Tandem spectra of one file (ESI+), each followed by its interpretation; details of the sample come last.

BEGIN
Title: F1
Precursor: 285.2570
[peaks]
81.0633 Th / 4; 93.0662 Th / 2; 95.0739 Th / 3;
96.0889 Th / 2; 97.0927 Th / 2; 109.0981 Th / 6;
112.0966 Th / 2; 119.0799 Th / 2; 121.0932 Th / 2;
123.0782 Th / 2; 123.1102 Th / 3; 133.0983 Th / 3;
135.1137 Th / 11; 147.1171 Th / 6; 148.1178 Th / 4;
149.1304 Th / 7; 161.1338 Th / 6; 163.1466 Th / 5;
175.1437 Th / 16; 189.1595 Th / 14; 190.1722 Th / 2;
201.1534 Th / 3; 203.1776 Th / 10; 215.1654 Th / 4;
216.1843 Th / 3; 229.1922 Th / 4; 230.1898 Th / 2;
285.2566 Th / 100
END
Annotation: Ion formula probably C21H33+. A better scan would help confirm this. Elutes at 255 s.

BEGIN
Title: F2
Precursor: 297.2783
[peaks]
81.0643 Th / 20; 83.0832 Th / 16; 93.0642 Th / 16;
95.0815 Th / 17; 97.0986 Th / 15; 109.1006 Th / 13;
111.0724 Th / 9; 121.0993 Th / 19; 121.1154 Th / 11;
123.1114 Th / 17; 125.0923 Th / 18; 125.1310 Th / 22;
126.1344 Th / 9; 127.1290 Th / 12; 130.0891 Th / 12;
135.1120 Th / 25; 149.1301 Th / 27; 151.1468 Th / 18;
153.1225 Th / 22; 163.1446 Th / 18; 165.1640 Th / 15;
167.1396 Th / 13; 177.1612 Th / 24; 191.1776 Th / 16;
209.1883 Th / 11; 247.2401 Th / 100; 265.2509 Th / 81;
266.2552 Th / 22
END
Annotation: Probably FA 18:1 methyl ester, C19H36O2, as [M+H]+. Much of the strong signal is not assigned to this ion. Elutes at 318 s.

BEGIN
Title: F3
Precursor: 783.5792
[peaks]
259.1797 Th / 7; 261.1847 Th / 4 C17H25O2+; 271.2136 Th / 6;
281.2668 Th / 7; 337.1010 Th / 5; 337.2574 Th / 8 C17H37O6+;
339.2710 Th / 5; 355.2624 Th / 100 C24H35O2+; 356.2630 Th / 26;
357.2776 Th / 12 C24H37O2+; 358.2775 Th / 5; 365.1320 Th / 9;
391.2756 Th / 5; 711.5438 Th / 7; 729.5477 Th / 20;
730.5486 Th / 9; 747.5629 Th / 9; 748.5690 Th / 10;
765.5616 Th / 10 C48H77O7+; 766.5670 Th / 14; 767.5753 Th / 8;
779.2258 Th / 5; 780.4267 Th / 19; 780.9293 Th / 14;
780.9996 Th / 7; 781.4312 Th / 11; 781.5361 Th / 8;
781.9306 Th / 6
END
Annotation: Tentatively CC(CCC(=O)O)C1CCC2C3C(O)CC4CC(OC(=O)CCC(C)C5CCC6C7C(O)CC8CC(O)CCC8(C)C7CC(O)C56C)CCC4(C)C3CCC12C or a related isomer (C48H78O8, [M+H]+). A better scan would help confirm this. (p = 0.50). Elutes at 321 s.
Structure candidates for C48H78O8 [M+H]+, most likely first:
0.31 CC(CCC(=O)O)C1CCC2C3C(O)CC4CC(OC(=O)CCC(C)C5CCC6C7C(O)CC8CC(O)CCC8(C)C7CC(O)C56C)CCC4(C)C3CCC12C
0.08 CC(CCC(=O)OC1CCC2(C)C(C1)CC(O)C1C2CC(O)C2(C)C(C(C)CCC(=O)O)CCC12)C1CCC2C3CCC4CC(O)CCC4(C)C3CC(O)C12C
0.05 CC(CCC(=O)OC1CCC2(C)C(C1)CC(O)C1C2CC(O)C2(C)C(C(C)CCC(=O)O)CCC12)C1CCC2C3C(O)CC4CC(O)CCC4(C)C3CCC12C
0.56 none of these

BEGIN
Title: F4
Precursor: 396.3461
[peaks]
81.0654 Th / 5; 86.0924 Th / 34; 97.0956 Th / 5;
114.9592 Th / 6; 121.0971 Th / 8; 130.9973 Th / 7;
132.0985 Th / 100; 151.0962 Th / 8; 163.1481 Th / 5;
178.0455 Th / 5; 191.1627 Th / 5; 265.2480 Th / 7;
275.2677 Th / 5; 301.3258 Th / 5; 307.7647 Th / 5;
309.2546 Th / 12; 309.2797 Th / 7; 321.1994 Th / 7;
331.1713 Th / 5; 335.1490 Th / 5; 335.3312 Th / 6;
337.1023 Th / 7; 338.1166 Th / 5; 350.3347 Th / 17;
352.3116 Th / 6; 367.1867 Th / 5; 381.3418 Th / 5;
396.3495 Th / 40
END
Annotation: Composition C24H46NO3+; not identified further. A better scan would help confirm this. Much of the strong signal is not assigned to this ion. Elutes at 328 s.

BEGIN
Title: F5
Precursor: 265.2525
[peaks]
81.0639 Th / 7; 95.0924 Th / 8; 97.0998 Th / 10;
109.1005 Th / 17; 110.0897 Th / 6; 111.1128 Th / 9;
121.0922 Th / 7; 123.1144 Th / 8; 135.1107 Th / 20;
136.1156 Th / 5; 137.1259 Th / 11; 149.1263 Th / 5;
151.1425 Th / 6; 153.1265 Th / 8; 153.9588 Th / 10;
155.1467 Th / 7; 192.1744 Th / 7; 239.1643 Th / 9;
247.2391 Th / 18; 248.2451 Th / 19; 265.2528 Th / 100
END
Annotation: Composition C18H33O+; not identified further. Elutes at 330 s.

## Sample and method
Sample origin: Homo sapiens
Acquired on: maXis
Sample: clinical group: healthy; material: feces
Study: DrugMetabolism
Repository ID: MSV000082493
